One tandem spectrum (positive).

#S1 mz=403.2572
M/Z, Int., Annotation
233.1497, 151, C10H21N2O4+ (C8H14N2O2 lost)
203.1394, 190, C9H19N2O3+
201.1236, 313, C9H17N2O3+
173.1287, 516, C8H17N2O2+
143.1181, 193, C7H15N2O+
132.1021, 218, C6H14NO2+
86.0966, 999, C5H12N+
74.0604, 178, C3H8NO+
72.0812, 357, C4H10N+
70.0655, 212, C4H8N+
-> Likely formula C18H34N4O6 ([M+H]+, ion C18H35N4O6+). A better scan would help confirm this. Confidence 0.80. Retention time: 2.0 min.

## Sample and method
Sample origin: Mus musculus
Instrument: QExactive
Strain: DBA/2J
Time: 1 week
Material: feces
Data set: Mouse Paroxetine administration
Accession: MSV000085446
